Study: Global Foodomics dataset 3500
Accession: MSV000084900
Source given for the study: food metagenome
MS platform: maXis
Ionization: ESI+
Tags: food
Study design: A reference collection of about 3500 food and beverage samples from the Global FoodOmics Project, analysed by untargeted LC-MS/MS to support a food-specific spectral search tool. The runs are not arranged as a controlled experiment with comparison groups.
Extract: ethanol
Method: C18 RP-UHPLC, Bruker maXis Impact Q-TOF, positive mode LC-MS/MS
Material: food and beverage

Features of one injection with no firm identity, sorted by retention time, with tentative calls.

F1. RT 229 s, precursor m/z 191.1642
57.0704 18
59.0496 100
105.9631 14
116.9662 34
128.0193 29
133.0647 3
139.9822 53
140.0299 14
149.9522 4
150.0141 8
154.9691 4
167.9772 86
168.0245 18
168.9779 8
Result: Likely formula C10H22O3 ([M+H]+, ion C10H23O3+). Some main peaks are unassigned, so the spectrum may be mixed.

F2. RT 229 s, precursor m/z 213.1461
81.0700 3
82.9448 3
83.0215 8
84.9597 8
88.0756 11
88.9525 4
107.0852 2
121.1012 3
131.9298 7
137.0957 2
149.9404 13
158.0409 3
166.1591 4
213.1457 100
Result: The ion is C10H22NaO3+. This ion alone may not settle the call.

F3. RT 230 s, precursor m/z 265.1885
87.0443 17 C4H7O2+
111.0663 5
122.0713 17
174.1707 5
183.1485 4 C10H19N2O+ (loss of C3H7NaO)
265.1887 100 C13H26N2NaO2+ precursor
Result: Likely formula C13H26N2O2 ([M+Na]+, ion C13H26N2NaO2+). Likely class: Fatty Acyls. This ion alone may not settle the call.

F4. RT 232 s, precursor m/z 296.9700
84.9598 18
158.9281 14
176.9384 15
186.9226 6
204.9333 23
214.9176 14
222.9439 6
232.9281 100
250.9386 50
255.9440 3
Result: Likely inorganic or metal-containing ion.

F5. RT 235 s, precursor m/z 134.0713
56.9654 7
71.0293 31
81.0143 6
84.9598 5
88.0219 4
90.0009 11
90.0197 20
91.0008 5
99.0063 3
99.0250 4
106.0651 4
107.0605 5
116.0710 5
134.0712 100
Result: Ion formula probably C7H8N3+. This spectrum alone may not be enough to confirm it.

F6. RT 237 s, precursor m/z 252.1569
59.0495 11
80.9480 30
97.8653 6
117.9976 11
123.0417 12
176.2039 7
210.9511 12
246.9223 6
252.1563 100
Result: The ion is C12H23NNaO3+. This ion alone may not settle the call.

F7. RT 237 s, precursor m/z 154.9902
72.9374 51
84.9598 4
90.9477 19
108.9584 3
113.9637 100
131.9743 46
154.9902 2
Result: Likely inorganic or metal-containing ion.

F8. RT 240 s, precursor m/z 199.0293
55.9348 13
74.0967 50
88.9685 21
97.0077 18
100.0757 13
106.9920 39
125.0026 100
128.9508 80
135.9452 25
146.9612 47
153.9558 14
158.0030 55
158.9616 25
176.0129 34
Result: Unknown.

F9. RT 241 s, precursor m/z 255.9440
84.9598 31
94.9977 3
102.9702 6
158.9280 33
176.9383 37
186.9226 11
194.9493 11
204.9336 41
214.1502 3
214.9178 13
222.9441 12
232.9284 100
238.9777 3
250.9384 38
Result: Likely inorganic or metal-containing ion.

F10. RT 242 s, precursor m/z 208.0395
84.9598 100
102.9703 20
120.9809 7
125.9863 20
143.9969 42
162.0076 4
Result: Likely calcium adduct ion: CaC7H10N3O2+.

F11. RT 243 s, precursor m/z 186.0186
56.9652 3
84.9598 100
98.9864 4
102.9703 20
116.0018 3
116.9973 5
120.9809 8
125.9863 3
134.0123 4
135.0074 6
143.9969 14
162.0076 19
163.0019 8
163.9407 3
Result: Likely calcium adduct ion: CaC4H8N3O3+.

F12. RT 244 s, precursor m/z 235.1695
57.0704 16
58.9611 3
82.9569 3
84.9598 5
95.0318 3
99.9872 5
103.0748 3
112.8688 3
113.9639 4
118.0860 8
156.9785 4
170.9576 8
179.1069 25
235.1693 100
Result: [M+H]+ of C15H22O2, probably 3,5-Ditert-butyl-4-hydroxybenzaldehyde, CC(C)(C)c1cc(C=O)cc(C(C)(C)C)c1O.

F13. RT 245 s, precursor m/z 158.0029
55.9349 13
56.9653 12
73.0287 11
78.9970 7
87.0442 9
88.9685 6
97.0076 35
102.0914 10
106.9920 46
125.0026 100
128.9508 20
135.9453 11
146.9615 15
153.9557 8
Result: Unassigned.

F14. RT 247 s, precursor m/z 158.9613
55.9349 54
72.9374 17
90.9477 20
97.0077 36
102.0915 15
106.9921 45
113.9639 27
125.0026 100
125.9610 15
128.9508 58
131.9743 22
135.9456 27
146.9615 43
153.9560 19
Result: Likely inorganic or metal-containing ion.

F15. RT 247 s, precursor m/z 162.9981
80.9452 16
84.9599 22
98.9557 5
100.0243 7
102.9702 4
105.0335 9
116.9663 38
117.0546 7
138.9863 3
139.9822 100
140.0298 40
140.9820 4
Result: Likely inorganic or metal-containing ion. A better scan would help confirm this.

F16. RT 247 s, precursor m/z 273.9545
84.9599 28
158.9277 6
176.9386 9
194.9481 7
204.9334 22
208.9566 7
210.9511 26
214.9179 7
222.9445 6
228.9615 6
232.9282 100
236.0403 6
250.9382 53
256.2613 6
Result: Likely inorganic or metal-containing ion.

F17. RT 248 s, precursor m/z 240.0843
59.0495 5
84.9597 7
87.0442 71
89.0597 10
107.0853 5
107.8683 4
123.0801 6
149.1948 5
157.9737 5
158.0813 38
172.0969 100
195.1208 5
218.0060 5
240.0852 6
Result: Small ions: 172.0969 C8H14NO3+, 158.0813 C7H12NO3+, 89.0597 C4H9O2+, 87.0442 C4H7O2+, 59.0495 C3H7O+. Tentative formulas, best first: C9H15NNaO5+ (score 0.18, explains 69%).

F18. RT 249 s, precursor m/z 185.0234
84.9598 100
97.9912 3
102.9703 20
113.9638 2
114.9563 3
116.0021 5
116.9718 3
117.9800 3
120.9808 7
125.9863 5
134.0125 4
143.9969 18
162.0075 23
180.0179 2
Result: Likely calcium adduct ion: CaC5H9N2O3+.

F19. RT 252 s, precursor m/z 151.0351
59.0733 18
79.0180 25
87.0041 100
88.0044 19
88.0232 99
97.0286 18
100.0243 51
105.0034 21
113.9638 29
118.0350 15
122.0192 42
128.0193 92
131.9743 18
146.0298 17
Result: Likely magnesium adduct ion: MgC5H7N2O2+.

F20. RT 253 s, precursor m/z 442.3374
57.0340 4
59.0496 100 C3H7O+
117.0910 40 C6H13O2+
175.1330 16 C9H19O3+
232.9287 6
233.1744 3
250.9386 2
425.3092 3
Result: [M+NH4]+ of C21H44O8, probably PPG (7), CC(O)COC(C)COC(C)COC(C)COC(C)COC(C)COC(C)CO.
Ranked candidates for C21H44O8 [M+NH4]+: PPG (7), CC(O)COC(C)COC(C)COC(C)COC(C)COC(C)COC(C)CO, p=86%; CC(O)COCC(C)OCC(C)OCC(C)OCC(C)OCC(C)OCC(C)O, p=3%; other, p=11%

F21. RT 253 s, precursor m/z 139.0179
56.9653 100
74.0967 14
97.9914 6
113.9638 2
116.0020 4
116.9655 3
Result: Likely inorganic or metal-containing ion.

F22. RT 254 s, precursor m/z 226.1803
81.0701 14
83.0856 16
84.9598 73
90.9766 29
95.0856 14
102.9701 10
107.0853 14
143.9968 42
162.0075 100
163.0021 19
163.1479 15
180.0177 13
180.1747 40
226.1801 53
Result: Ion formula probably C13H24NO2+. Some main peaks are unassigned, so the spectrum may be mixed.

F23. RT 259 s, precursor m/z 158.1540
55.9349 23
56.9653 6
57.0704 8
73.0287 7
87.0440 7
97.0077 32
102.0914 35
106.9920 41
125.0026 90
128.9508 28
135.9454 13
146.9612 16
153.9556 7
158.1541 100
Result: Ion formula probably C9H20NO+. Some main peaks are unassigned, so the spectrum may be mixed.

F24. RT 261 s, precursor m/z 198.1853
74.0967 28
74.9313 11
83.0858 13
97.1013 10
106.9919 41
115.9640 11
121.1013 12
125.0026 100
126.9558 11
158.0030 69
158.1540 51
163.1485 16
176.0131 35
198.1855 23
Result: Ion formula probably C12H24NO+. This spectrum alone may not be enough to confirm it. Some main peaks are unassigned, so the spectrum may be mixed.

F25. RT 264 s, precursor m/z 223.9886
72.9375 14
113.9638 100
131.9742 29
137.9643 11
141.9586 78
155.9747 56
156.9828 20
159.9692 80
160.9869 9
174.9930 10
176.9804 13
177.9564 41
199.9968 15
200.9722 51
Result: Likely inorganic or metal-containing ion.

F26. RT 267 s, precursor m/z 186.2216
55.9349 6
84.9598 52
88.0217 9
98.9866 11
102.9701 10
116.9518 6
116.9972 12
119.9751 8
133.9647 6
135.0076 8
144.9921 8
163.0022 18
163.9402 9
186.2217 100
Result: Ion formula probably C12H28N+. This spectrum alone may not be enough to confirm it.

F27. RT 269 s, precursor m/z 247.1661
88.0757 3
124.0870 100 C6H10N3+
148.0880 3
216.1053 3
Result: The ion is C12H19N6+. A better scan would help confirm this.

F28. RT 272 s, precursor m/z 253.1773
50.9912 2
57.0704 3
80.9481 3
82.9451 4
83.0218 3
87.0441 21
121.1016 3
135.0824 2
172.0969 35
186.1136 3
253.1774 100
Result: Small ions: 87.0441 C4H7O2+, 57.0704 C4H9+.

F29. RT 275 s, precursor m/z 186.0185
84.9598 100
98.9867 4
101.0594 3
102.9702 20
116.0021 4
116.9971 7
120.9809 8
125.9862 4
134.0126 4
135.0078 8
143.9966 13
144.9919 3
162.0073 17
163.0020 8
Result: Likely calcium adduct ion: CaC4H8N3O3+.
